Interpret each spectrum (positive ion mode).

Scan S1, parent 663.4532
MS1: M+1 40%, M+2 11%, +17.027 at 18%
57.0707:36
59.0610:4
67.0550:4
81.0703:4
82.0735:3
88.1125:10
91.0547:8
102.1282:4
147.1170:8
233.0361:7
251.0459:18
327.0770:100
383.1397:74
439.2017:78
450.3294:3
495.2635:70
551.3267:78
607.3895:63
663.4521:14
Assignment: Best ion formula, uncertain: C42H64O4P+. This spectrum alone may not be enough to confirm it. RT 16.9 min. Collision energy 40.

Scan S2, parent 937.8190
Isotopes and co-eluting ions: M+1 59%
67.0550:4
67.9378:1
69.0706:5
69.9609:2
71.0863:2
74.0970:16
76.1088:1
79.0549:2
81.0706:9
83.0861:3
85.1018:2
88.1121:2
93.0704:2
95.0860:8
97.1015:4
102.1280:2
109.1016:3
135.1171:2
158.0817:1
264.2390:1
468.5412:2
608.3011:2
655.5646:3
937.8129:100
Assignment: Fragments with one fitting formula: 109.1016 C8H13+, 97.1015 C7H13+, 95.0860 C7H11+, 83.0861 C6H11+, 81.0706 C6H9+, 74.0970 C4H12N+, 69.0706 C5H9+, 67.0550 C5H7+. Formula: undetermined. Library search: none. RT 16.9 min. Collision energy 40.

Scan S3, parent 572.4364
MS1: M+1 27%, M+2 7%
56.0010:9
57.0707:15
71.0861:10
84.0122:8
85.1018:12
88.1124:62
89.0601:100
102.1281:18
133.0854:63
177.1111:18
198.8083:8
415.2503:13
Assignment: Ion formula C28H62NO10+; adduct and structure open. This scan alone may not settle the call. RT 16.9 min. Collision energy 40.

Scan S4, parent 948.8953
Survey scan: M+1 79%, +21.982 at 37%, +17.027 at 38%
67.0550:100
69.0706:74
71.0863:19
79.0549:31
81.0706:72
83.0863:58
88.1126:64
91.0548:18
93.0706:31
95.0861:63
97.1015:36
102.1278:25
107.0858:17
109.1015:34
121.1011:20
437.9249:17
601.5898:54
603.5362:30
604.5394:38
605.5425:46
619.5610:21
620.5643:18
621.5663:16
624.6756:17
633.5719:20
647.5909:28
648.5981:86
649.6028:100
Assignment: Best ion formula, uncertain: C60H118NO6+. RT 16.9 min. Collision energy 40.

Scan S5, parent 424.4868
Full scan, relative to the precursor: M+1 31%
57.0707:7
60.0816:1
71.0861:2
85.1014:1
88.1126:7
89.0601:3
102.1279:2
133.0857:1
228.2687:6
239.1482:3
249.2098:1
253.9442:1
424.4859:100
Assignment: Fragments with one fitting formula: 102.1279 C6H16N+, 89.0601 C4H9O2+, 88.1126 C5H14N+, 85.1014 C6H13+, 71.0861 C5H11+, 60.0816 C3H10N+, 57.0707 C4H9+. Possible markers: 89.0601 (polyethylene glycol unit). Formula: undetermined. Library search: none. RT 17.0 min. Collision energy 40.

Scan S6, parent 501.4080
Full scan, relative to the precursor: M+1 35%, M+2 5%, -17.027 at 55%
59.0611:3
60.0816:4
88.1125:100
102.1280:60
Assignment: Best ion formula, uncertain: C24H57N2O8+. Another ion of the same compound would help confirm this. RT 17.0 min. Collision energy 40.

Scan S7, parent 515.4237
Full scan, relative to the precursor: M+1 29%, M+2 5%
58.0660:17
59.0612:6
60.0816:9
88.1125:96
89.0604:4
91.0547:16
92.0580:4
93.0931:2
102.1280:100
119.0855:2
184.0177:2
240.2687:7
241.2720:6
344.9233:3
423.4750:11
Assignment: Fragments with one fitting formula: 102.1280 C6H16N+, 91.0547 C7H7+, 88.1125 C5H14N+, 60.0816 C3H10N+, 59.0612 C2H7N2+, 58.0660 C3H8N+. Possible markers: 91.0547 (benzyl or tropylium). Formula candidates: C29H59N2O3S+ (80% of fragment height). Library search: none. RT 17.0 min. Collision energy 40.

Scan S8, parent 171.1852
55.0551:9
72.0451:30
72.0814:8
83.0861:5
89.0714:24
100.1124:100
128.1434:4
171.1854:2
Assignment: C10H23N2+; most likely C10H22N2 as [M+H]+. No structure assigned. The spectrum may be mixed. RT 17.0 min. Collision energy 40.

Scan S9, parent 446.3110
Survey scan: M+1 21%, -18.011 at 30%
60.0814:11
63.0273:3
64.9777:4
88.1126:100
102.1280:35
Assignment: Fragments with one fitting formula: 102.1280 C6H16N+, 88.1126 C5H14N+, 60.0814 C3H10N+. Formula candidates: C23H44NO7+ (84% of fragment height). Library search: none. RT 17.0 min. Collision energy 40.

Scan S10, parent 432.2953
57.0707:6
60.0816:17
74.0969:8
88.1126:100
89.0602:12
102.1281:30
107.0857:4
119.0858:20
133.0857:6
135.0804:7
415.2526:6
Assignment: Fragments with one fitting formula: 119.0858 C9H11+, 102.1281 C6H16N+, 89.0602 C4H9O2+, 88.1126 C5H14N+, 74.0969 C4H12N+, 60.0816 C3H10N+, 57.0707 C4H9+. Formula candidates: C22H42NO7+ (94% of fragment height). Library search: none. The spectrum may be mixed. RT 17.0 min. Collision energy 40.

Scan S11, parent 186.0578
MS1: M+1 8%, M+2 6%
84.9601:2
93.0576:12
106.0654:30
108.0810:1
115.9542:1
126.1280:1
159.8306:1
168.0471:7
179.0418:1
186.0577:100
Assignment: Precursor loses H2O to 168.0471. Best ion formula, uncertain: C8H12NO2S+. RT 17.0 min. Collision energy 40.

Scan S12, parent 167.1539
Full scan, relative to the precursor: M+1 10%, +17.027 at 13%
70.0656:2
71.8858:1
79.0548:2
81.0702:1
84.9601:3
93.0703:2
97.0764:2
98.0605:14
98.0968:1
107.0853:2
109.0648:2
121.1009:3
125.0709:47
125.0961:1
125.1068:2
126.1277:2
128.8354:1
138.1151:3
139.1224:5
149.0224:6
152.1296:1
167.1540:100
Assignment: Precursor loses C2H4 to 139.1224. Best ion formula, uncertain: C10H19N2+. RT 17.1 min. Collision energy 40.

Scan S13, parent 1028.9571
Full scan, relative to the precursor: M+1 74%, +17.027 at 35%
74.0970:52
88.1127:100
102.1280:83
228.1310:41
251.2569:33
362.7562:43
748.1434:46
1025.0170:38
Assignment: Best ion formula, uncertain: C66H126NO6+. RT 17.1 min. Collision energy 40.

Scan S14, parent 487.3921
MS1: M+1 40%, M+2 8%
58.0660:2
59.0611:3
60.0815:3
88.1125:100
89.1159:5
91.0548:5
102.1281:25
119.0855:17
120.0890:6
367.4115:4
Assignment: Fragments with one fitting formula: 119.0855 C9H11+, 102.1281 C6H16N+, 91.0548 C7H7+, 88.1125 C5H14N+. Formula candidates: C27H55N2O3S+ (78% of fragment height). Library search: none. RT 17.1 min. Collision energy 40.

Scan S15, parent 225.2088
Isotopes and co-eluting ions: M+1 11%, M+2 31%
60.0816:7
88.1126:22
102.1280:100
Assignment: Fragments with one fitting formula: 102.1280 C6H16N+, 88.1126 C5H14N+, 60.0816 C3H10N+. Formula: undetermined. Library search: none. RT 17.1 min. Collision energy 40.

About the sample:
Organism: Mus musculus
Mass spectrometer: Thermo Q Exactive Plus Orbitrap
Study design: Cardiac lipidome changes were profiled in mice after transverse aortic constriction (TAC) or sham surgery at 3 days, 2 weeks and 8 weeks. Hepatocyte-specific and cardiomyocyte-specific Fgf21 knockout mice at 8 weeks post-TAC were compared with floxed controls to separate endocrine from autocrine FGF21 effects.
Run details: material: heart; time: 3 days post-surgery; treatment: sham surgery (control); method: positive ion mode, reversed phase C18; genotype: Fgf21 floxed control (wild type)
Dataset: Lipidomic signatures of hepato-cardiac FGF21 signaling in pressure overload- induced cardiac hypertrophy
